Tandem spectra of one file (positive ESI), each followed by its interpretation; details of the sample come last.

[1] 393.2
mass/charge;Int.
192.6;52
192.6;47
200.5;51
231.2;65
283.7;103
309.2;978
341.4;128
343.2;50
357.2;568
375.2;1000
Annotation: Likely formula C17H32N2O8 ([M+H]+, ion C17H33N2O8+). This scan alone may not settle the call. Retention time: 245 s.

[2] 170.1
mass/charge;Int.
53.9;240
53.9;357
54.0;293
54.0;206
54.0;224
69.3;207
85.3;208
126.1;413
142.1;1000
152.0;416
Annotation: Tentative composition C11H8NO+. This scan alone may not settle the call. Retention time: 226 s.

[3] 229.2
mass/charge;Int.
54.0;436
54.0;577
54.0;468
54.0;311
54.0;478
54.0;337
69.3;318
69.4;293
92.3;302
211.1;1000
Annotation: Tentative composition C11H21N2O3+. This scan alone may not settle the call. Retention time: 282 s.

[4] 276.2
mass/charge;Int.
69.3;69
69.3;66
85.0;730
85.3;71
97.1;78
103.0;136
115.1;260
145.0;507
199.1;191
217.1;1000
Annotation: Tentative composition C13H26NO5+. This scan alone may not settle the call. Retention time: 220 s.

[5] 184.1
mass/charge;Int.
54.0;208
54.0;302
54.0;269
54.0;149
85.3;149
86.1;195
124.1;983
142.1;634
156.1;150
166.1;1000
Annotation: Composition C9H14NO3+; not identified further. This scan alone may not settle the call. Retention time: 159 s.

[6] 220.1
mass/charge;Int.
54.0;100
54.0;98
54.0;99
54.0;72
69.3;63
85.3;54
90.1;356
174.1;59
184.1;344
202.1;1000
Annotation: Composition C9H18NO5+; not identified further. This scan alone may not settle the call. Retention time: 161 s.
Possible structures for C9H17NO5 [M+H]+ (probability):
pantothenic acid, CC(C)(CO)C(O)C(=O)NCCC(=O)O 0.29
Hyacinthacine c4, CC1C(O)C(O)C2C(O)C(O)C(CO)N12 0.15
something else 0.56

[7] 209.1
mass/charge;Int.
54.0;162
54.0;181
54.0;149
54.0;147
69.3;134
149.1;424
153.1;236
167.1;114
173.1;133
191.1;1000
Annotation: Composition C11H13O4+; not identified further. This scan alone may not settle the call. Retention time: 283 s.

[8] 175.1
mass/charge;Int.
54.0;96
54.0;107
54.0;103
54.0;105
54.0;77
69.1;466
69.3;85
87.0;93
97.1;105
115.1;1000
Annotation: Composition C8H15O2S+; not identified further. This scan alone may not settle the call. Retention time: 278 s.

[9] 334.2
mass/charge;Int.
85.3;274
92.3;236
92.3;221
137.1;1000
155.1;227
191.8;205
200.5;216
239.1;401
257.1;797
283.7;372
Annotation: Tentative composition C15H28NO7+. This scan alone may not settle the call. Retention time: 182 s.

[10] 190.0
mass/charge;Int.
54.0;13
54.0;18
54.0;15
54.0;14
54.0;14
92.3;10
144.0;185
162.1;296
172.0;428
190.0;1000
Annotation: Tentatively Kynurenic acid, O=C(O)c1cc(=O)c2ccccc2[nH]1 (C10H7NO3, [M+H]+). This scan alone may not settle the call. Retention time: 256 s.
Possible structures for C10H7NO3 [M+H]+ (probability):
Kynurenic acid, O=C(O)c1cc(=O)c2ccccc2[nH]1 0.67
8-hydroxy-2-quinolinecarboxylic acid, O=C(O)c1ccc2cccc(O)c2n1 0.03
something else 0.30

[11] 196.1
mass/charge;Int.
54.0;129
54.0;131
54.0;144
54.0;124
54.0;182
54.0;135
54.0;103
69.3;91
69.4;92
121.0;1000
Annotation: Likely formula C9H9NO4 ([M+H]+, ion C9H10NO4+). This scan alone may not settle the call. Retention time: 195 s.
Possible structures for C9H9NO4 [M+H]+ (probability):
m-Hydroxyhippuric acid, O=C(O)CNC(=O)c1cccc(O)c1 0.21
4-Hydroxyhippuric acid, O=C(O)CNC(=O)c1ccc(O)cc1 0.09
salamidacetic acid, NC(=O)c1ccccc1OCC(=O)O 0.05
something else 0.65

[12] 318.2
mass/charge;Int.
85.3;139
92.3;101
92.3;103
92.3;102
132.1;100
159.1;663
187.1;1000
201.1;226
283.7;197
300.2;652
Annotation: Likely formula C13H23N3O6 ([M+H]+, ion C13H24N3O6+). This scan alone may not settle the call. Retention time: 241 s.

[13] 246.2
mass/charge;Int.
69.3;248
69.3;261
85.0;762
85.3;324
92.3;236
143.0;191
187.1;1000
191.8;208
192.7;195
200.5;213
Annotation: Composition C12H24NO4+; not identified further. This scan alone may not settle the call. Retention time: 279 s.

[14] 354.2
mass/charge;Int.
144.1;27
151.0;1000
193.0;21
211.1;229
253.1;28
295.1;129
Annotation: Composition C17H24NO7+; not identified further. This scan alone may not settle the call. Retention time: 262 s.

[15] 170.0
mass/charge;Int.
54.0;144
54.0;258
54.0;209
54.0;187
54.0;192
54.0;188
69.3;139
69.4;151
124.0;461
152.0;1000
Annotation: Composition C7H8NO4+; not identified further. This scan alone may not settle the call. Retention time: 175 s.

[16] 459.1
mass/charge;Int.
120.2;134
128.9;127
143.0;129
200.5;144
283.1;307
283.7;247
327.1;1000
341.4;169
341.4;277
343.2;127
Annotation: Tentative composition C16H23N6O8S+. This scan alone may not settle the call. Retention time: 296 s.

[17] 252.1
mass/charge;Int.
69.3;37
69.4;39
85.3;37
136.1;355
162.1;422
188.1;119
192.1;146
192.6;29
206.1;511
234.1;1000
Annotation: Likely formula C9H9N5O4 ([M+H]+, ion C9H10N5O4+). This scan alone may not settle the call. Retention time: 171 s.
Possible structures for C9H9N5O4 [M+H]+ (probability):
2-(9H-purin-6-ylamino)butanedioic acid, O=C(O)CC(Nc1ncnc2[nH]cnc12)C(=O)O 0.24
something else 0.76

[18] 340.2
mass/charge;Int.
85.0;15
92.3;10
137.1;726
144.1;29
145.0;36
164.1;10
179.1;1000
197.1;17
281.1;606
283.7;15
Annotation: Composition C17H26NO6+; not identified further. This scan alone may not settle the call. Retention time: 286 s.

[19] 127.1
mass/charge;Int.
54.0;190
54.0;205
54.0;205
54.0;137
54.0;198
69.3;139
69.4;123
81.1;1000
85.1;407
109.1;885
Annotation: Likely formula C7H10O2 ([M+H]+, ion C7H11O2+). This scan alone may not settle the call. Retention time: 251 s.

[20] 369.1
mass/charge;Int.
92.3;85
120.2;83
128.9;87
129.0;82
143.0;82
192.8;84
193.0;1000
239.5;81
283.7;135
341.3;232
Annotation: Tentatively 3-O-Feruloylquinic acid, COc1cc(C=CC(=O)OC2CC(O)(C(=O)O)CC(O)C2O)ccc1O or a related isomer (C17H20O9, [M+H]+). This scan alone may not settle the call. Retention time: 282 s.
Possible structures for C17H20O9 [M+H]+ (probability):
3-O-Feruloylquinic acid, COc1cc(C=CC(=O)OC2CC(O)(C(=O)O)CC(O)C2O)ccc1O 0.23
COc1ccc(C=CC(=O)OC2CC(O)(C(=O)O)CC(O)C2O)cc1O 0.03
something else 0.74

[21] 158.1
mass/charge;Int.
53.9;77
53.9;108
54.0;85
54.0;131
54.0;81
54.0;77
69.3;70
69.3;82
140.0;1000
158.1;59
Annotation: Tentative composition C5H8N3O3+. This scan alone may not settle the call. Retention time: 210 s.

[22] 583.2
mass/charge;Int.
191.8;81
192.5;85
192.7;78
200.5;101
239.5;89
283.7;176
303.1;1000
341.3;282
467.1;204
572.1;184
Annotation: Likely formula C13H16N2O5 ([2M+Na]+, ion C26H32N4NaO10+). Class: Carboxylic acids and derivatives. Another ion of the same compound would help confirm this. Retention time: 162 s.

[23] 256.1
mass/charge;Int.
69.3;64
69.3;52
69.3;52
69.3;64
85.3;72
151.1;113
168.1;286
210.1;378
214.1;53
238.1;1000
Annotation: Likely formula C11H17N3O4 ([M+H]+, ion C11H18N3O4+). This scan alone may not settle the call. Retention time: 217 s.
Possible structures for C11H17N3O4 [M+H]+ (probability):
CC(=O)NC(CCCCNC(=O)CC#N)C(=O)O (in silico) 0.12
something else 0.88

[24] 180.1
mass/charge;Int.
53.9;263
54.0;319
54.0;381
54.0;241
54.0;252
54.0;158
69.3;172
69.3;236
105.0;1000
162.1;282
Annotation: Composition C9H10NO3+; not identified further. This scan alone may not settle the call. Retention time: 158 s.

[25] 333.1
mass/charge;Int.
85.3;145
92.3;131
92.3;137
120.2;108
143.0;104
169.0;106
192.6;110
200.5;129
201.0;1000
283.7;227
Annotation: Tentative composition C12H17N2O7S+. This scan alone may not settle the call. Retention time: 234 s.

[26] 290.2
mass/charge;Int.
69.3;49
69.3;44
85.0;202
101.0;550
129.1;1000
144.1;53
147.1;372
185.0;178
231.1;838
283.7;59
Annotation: Tentative composition C13H24NO6+. This scan alone may not settle the call. Retention time: 238 s.

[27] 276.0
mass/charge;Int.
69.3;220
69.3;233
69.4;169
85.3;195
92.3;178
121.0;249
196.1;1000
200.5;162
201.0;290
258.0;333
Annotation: Composition C9H10NO7S+; not identified further. This scan alone may not settle the call. Retention time: 173 s.

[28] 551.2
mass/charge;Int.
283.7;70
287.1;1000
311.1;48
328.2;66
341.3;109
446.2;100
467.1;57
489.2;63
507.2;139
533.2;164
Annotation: Likely Phenylacetylglutamine, NC(=O)CCC(NC(=O)Cc1ccccc1)C(=O)O (C13H16N2O4, [2M+Na]+). Class: Carboxylic acids and derivatives. Another ion of the same compound would help confirm this. Retention time: 291 s.

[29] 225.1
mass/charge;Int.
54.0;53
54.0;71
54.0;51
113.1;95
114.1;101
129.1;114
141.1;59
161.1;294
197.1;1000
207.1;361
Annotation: Composition C11H17N2O3+; not identified further. Another ion of the same compound would help confirm this. Retention time: 284 s.

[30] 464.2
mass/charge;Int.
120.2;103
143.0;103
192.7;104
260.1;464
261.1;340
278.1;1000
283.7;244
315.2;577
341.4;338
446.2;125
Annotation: Likely formula C18H33N5O7S ([M+H]+, ion C18H34N5O7S+). This scan alone may not settle the call. Retention time: 252 s.

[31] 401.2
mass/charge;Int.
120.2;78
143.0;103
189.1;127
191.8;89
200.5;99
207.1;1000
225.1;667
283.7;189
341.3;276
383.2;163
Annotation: Tentative composition C19H29O9+. This scan alone may not settle the call. Retention time: 302 s.

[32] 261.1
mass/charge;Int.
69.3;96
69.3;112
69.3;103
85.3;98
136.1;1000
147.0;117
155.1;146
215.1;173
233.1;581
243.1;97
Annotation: Likely cyclo(tyrosyl-prolyl), O=C1NC(Cc2ccc(O)cc2)C(=O)N2CCCC12 or a close isomer (C14H16N2O3, [M+H]+). Class: Carboxylic acids and derivatives. This scan alone may not settle the call. Retention time: 266 s.
Possible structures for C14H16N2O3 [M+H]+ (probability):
cyclo(tyrosyl-prolyl), O=C1NC(Cc2ccc(O)cc2)C(=O)N2CCCC12 0.70
O=C1NC2CCCN(C2=O)C1Cc1ccc(O)cc1 0.03
something else 0.27

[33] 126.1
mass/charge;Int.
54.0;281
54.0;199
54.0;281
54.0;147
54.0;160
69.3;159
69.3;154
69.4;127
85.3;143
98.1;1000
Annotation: Tentative composition C7H12NO+. This scan alone may not settle the call. Retention time: 204 s.

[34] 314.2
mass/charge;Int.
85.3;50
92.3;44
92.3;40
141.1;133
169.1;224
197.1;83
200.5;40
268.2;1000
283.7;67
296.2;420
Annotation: Likely formula C14H23N3O5 ([M+H]+, ion C14H24N3O5+). Class: Carboxylic acids and derivatives. This scan alone may not settle the call. Retention time: 300 s.
Possible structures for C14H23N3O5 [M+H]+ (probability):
CCC1(CC)NC(=O)N(CC(=O)NC(C(=O)O)C(C)C)C1=O 0.12
something else 0.88

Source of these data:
Sample origin: Homo sapiens
Mass spectrometer: LTQ Orbitrap
Sample metadata: treatment: blueberry (Vaccinium corymbosum) supplement; time: 48 h; material: urine; method: positive ionization, DDA, LTQ Orbitrap
Dataset: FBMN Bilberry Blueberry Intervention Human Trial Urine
